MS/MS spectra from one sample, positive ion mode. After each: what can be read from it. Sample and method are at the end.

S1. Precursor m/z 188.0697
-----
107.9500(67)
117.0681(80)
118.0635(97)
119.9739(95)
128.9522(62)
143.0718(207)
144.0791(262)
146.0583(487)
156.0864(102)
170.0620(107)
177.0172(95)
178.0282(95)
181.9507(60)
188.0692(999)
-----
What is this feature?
Best ion formula, uncertain: C11H10NO2+. Retention time: 61 s.

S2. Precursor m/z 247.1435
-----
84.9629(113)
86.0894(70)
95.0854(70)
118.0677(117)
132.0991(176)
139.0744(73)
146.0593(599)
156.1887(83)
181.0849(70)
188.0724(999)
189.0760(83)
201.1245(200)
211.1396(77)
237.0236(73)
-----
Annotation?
The ion is C14H19N2O2+. Retention time: 78 s.

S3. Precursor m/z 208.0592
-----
77.0351(64)
106.0513(60)
162.0089(55)
162.0558(999) <C9H8NO2+>
163.0515(60)
184.9668(149)
186.0036(71)
190.0477(393)
192.9995(76)
195.0496(73)
204.1321(76)
205.1400(101)
205.9816(80)
208.0629(85) <precursor>
-----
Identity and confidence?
Likely formula C10H9NO4 ([M+H]+, ion C10H10NO4+). This scan alone may not settle the call. Estimated probability 0.84. Retention time: 93 s.

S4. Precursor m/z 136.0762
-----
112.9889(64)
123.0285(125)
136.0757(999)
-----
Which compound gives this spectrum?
Best ion formula, uncertain: C8H10NO+. This scan alone may not settle the call. Retention time: 103 s.

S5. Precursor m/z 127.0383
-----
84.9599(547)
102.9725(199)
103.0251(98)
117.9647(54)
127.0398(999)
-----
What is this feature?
Best ion formula, uncertain: C6H7O3+. This scan alone may not settle the call. Retention time: 106 s.

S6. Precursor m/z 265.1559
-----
118.9139(54)
125.0158(60)
145.0255(163)
149.0596(122) <C9H9O2+>
177.0544(999) <C10H9O3+>
178.0585(183)
178.1261(67)
190.9634(46)
221.1498(47)
223.1035(49)
234.7997(62)
248.1303(157)
263.1336(59)
265.1520(379) <precursor>
-----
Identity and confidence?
Likely Feruloylputrescine, COc1cc(C=CC(=O)NCCCCN)ccc1O or a close isomer (C14H20N2O3, [M+H]+). Likely class: Cinnamic acids and derivatives. Estimated probability 0.74. Retention time: 113 s.
Candidates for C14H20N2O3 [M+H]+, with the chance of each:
Feruloylputrescine, COc1cc(C=CC(=O)NCCCCN)ccc1O: 0.45
COc1ccc(C=CC(=O)NCCCCN)cc1O: 0.20
other: 0.35

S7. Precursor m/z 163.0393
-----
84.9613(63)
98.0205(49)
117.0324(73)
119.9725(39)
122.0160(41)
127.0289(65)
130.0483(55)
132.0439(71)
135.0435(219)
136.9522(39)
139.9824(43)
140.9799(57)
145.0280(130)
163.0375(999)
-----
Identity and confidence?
Mass differences fit H2O to 145.0280, CO to 135.0435. Ranked ion formulas (unconfirmed): C9H7O3+, score 0.93. If right, neutral C9H6O3, [M+H]+. Under C9H7O3+: fragment formulas: 145.0280 C9H5O2+, 135.0435 C8H7O2+, 117.0324 C8H5O+. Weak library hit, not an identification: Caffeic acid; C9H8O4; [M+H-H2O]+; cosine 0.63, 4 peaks. Retention time: 114 s.

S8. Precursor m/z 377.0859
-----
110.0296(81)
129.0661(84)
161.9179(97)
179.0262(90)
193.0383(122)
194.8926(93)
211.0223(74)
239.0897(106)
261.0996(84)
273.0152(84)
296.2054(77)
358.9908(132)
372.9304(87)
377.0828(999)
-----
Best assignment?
Best ion formula, uncertain: C16H18NaO9+. This scan alone may not settle the call. Retention time: 114 s.

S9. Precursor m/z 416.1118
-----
134.0606(92) <C8H8NO+>
135.0669(124)
241.7797(60)
252.0883(109)
254.0593(999) <C10H12N3O3S+>
255.0553(194)
256.0583(111)
278.0588(64) <C12H12N3O3S+>
296.0691(241)
300.0504(86)
318.0608(109) <C15H12NO7+>
336.0706(96) <C15H14NO8+>
337.1169(76)
416.1146(63) <precursor>
-----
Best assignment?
Tentatively Cc1cc(NS(=O)(=O)c2ccc(NC3OC(CO)C(O)C(O)C3O)cc2)no1 (C16H21N3O8S, [M+H]+). Likely class: Benzene and substituted derivatives. Estimated probability 0.63. Retention time: 122 s.
Candidates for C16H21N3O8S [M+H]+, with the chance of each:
Cc1cc(NS(=O)(=O)c2ccc(NC3OC(CO)C(O)C(O)C3O)cc2)no1: 0.63
other: 0.37

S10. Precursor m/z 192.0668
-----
105.9610(53)
107.9221(62)
128.0531(84)
135.0366(205)
146.0342(62)
146.0610(999) <C9H8NO+>
147.0626(62)
149.9538(109)
162.0049(78)
168.9491(59)
168.9711(68)
175.0979(65)
192.0689(103)
-----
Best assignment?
Tentatively 5-hydroxyindole-3-acetic acid, O=C(O)Cc1c[nH]c2ccc(O)cc12 (C10H9NO3, [M+H]+). Likely class: Indoles and derivatives. This scan alone may not settle the call. Estimated probability 0.51. Retention time: 130 s.
Candidates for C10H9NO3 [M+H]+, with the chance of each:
5-hydroxyindole-3-acetic acid, O=C(O)Cc1c[nH]c2ccc(O)cc12: 0.51
(2-oxo-2,3-dihydro-1H-indol-3-yl)acetic acid, O=C(O)CC1C(O)=Nc2ccccc21: 0.06
other: 0.43

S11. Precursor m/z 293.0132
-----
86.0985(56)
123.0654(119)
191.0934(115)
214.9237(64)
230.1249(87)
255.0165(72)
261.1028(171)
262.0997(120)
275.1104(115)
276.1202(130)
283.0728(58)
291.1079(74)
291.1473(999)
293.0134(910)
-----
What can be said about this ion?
Best ion formula, uncertain: C9H10N4NaO2S2+. This scan alone may not settle the call. Some main peaks are unassigned, so the spectrum may be mixed. Retention time: 133 s.

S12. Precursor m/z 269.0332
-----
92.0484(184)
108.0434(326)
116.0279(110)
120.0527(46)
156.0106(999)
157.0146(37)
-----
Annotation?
Ranked ion formulas (unconfirmed): C9H9N4O4S+, score 0.21. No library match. Retention time: 137 s.

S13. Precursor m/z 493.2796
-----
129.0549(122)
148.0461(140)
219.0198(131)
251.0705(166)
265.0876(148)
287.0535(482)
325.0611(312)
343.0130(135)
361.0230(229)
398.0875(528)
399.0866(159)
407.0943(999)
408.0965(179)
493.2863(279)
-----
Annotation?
Best ion formula, uncertain: C28H37N4O4+. This scan alone may not settle the call. Some main peaks are unassigned, so the spectrum may be mixed. Retention time: 141 s.

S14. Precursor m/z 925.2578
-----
147.0654(82) <C6H11O4+>
287.0563(102) <C15H11O6+>
347.0959(86)
433.1155(82)
493.1534(497)
494.1557(109)
509.1230(163) <C21H26NaO13+>
779.2020(321) <C33H40NaO20+>
780.2125(75)
922.0211(160)
922.2549(227)
922.7552(119)
923.0021(67)
925.2599(999) <precursor>
-----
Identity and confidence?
Likely formula C39H50O24 ([M+Na]+, ion C39H50NaO24+). Likely class: Flavonoids. Estimated probability 0.74. Retention time: 142 s.

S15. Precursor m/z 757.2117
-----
85.0276(87) <C4H5O2+>
145.0472(79)
163.0574(130)
287.0550(999) <C15H11O6+>
288.0565(153)
343.1859(59)
433.1131(828) <C21H21O10+>
434.1168(197)
435.0814(57)
435.1080(59) <C24H19O8+>
591.4389(56)
595.1655(136)
595.5189(72)
622.0234(128)
-----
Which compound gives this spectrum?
Best ion formula, uncertain: C40H37O15+. Estimated probability 0.58. Retention time: 143 s.
Candidates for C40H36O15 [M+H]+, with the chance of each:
O=C1OC2(c3ccccc31)c1ccc3cc(OC4OC(CO)C(O)C(O)C4O)ccc3c1Oc1c2ccc2cc(OC3OC(CO)C(O)C(O)C3O)ccc12: 0.39
other: 0.61

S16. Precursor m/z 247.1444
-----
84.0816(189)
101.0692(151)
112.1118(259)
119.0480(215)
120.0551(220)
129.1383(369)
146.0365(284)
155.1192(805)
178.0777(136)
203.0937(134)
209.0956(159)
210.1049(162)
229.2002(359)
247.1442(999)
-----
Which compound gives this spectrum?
Best ion formula, uncertain: C14H19N2O2+. This scan alone may not settle the call. Retention time: 149 s.

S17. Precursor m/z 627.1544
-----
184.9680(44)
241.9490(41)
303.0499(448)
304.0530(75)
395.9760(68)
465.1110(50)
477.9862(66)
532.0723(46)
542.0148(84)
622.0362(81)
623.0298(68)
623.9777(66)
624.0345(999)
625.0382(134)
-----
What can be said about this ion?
Best ion formula, uncertain: C27H31O17+. Some main peaks are unassigned, so the spectrum may be mixed. Retention time: 151 s.

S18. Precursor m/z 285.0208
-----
92.0484(80) <C6H6N+>
108.0455(157) <C6H6NO+>
130.0190(83)
156.0108(999) <C6H6NO2S+>
157.0161(69)
224.0274(32)
263.0024(33)
285.0229(550) <precursor>
-----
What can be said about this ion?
Likely Sulfachloropyridazine, Nc1ccc(S(=O)(=O)Nc2ccc(Cl)nn2)cc1 (C10H9ClN4O2S, [M+H]+). Likely class: Benzene and substituted derivatives. Estimated probability 0.88. Retention time: 152 s.
Candidates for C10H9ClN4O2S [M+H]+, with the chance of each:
Sulfachloropyridazine, Nc1ccc(S(=O)(=O)Nc2ccc(Cl)nn2)cc1: 0.88
Sulfaclozine, Nc1ccc(S(=O)(=O)Nc2cncc(Cl)n2)cc1: 0.04
other: 0.08

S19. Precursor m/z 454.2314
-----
135.0447(72) <C8H7O2+>
147.0437(168) <C9H7O2+>
163.0383(111) <C9H7O3+>
204.1032(106) <C12H14NO2+>
220.0957(186) <C12H14NO3+>
221.0253(78)
221.1063(100) <C15H13N2+>
237.0285(84)
291.1800(92)
292.1990(117)
308.1921(268)
308.2272(82)
426.4657(65)
454.2335(999) <precursor>
-----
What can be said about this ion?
Best ion formula, uncertain: C25H32N3O5+. Estimated probability 0.64. Retention time: 156 s.

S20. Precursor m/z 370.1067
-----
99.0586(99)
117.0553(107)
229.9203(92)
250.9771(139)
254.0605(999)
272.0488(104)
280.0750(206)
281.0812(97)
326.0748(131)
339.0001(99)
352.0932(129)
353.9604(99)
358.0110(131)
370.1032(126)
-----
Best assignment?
By mass alone: 117.0553 C5H9O3+. Ranked ion formulas (unconfirmed): C23H16NO4+, score 0.76. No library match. Retention time: 160 s.

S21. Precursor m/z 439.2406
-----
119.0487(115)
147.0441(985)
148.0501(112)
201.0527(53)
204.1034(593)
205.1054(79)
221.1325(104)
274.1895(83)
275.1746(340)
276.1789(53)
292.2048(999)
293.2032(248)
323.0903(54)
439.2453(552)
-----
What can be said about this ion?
Tentatively Dicoumaroyl Spermidine, O=C(C=Cc1ccc(O)cc1)NCCCCNCCCNC(=O)C=Cc1ccc(O)cc1 or a related isomer (C25H31N3O4, [M+H]+). The selected precursor is its M+1 isotope peak. Estimated probability 0.58. Retention time: 163 s.

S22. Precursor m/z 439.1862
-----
119.0486(133) <C8H7O+>
146.1646(72)
147.0438(999) <C9H7O2+>
201.0512(150) <C7H9N2O5+>
204.1006(479) <C12H14NO2+>
221.1250(102)
256.0594(99) <C14H10NO4+>
257.0715(61)
275.1757(255) <C16H23N2O2+>
292.2016(534)
293.2034(174)
323.1058(54) <C23H15O2+>
421.2121(55)
439.1862(377) <precursor>
-----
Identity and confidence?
Best ion formula, uncertain: C24H27N2O6+. This scan alone may not settle the call. Estimated probability 0.74. Retention time: 165 s.

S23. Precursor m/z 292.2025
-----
147.0428(284)
148.0454(75)
170.0162(40)
204.1019(344) <C12H14NO2+>
221.1332(87)
229.0593(38)
245.0907(38)
261.0378(55)
264.1363(35)
267.0388(53)
267.0682(46)
270.0133(33)
275.1750(203) <C16H23N2O2+>
292.2031(999) <precursor>
-----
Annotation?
Best ion formula, uncertain: C16H26N3O2+. Possibly formed in the source. Estimated probability 0.68. Retention time: 167 s.

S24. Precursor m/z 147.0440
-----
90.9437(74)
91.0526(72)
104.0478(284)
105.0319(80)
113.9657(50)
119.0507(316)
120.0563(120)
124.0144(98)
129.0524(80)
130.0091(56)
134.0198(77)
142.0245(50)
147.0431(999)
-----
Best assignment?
Best ion formula, uncertain: C9H7O2+. This scan alone may not settle the call. Retention time: 167 s.

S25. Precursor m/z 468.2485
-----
145.0267(103)
146.0349(48) <C7H4N3O+>
147.0436(157) <C9H7O2+>
177.0541(301) <C10H9O3+>
204.1024(197) <C12H14NO2+>
234.1078(80) <C8H16N3O5+>
274.1879(57)
275.1739(72) <C16H23N2O2+>
292.2025(233) <C16H26N3O2+>
293.2076(34)
304.2053(44) <C22H26N+>
322.2128(124) <C17H28N3O3+>
323.2178(39)
468.2498(999) <precursor>
-----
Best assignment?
Tentatively COc1cc(C=CC(=O)NCCCCNCCCNC(=O)C=Cc2ccc(O)cc2)ccc1O or a related isomer (C26H33N3O5, [M+H]+). Estimated probability 0.52. Retention time: 169 s.
Candidates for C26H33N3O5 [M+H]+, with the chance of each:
COc1cc(C=CC(=O)N(CCCCN)CCCNC(=O)C=Cc2ccc(O)cc2)ccc1O: 0.08
COc1cc(C=CC(=O)NCCCNCCCCNC(=O)C=Cc2ccc(O)cc2)ccc1O: 0.06
COc1cc(C=CC(=O)NCCCCNCCCNC(=O)C=Cc2ccc(O)cc2)ccc1O: 0.06
COc1cc(C=CC(=O)NCCCN(CCCCN)C(=O)C=Cc2ccc(O)cc2)ccc1O: 0.03
other: 0.77

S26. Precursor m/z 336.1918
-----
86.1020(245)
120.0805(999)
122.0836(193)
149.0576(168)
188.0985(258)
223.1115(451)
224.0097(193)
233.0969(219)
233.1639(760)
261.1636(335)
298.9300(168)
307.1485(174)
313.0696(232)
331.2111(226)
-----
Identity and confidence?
Best ion formula, uncertain: C17H26N3O4+. Retention time: 171 s.

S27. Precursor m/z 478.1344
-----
102.1112(50)
113.0294(60)
162.0509(62)
163.0358(89)
203.0593(51)
228.0724(53) <C6H14NO8+>
238.7764(53)
256.0930(263)
257.0899(93)
284.0937(152) <C16H14NO4+>
302.1004(999)
303.1049(242)
411.2132(56)
478.1342(341) <precursor>
-----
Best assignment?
Best ion formula, uncertain: C22H24NO11+. This scan alone may not settle the call. Estimated probability 0.73. Retention time: 176 s.

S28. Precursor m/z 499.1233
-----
123.0484(46)
163.0386(999) <C9H7O3+>
164.0410(93)
177.0552(86) <C10H9O3+>
200.1096(50)
204.1770(51)
224.0682(50)
263.0843(42) <C21H11+>
290.0290(80)
319.0833(187) <C16H15O7+>
319.1252(51)
341.2446(58)
400.9815(46)
499.1201(414) <precursor>
-----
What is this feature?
Best ion formula, uncertain: C25H23O11+. Estimated probability 0.79. Retention time: 178 s.

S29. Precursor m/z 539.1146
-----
146.0642(63)
163.0371(217) <C7H8NaO3+>
164.0454(47)
197.0407(82) <C7H10NaO5+>
203.0317(67) <C9H8NaO4+>
233.0691(44)
255.0184(39)
360.0871(42)
377.0848(172)
378.0035(38)
378.0946(44)
379.7215(43)
468.5302(46)
539.1157(999) <precursor>
-----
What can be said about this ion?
Best ion formula, uncertain: C25H24NaO12+. Estimated probability 0.84. Retention time: 178 s.

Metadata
Source: Homo sapiens
Instrument: impact
Run details: extract: ethanol-water (9:1); material: feces; time: day 24; method: C18 reverse phase, ESI positive, Maxis Impact HD; clinical group: healthy
Title: Malawi Legume Study
Tags: Stool, metabolomics
MassIVE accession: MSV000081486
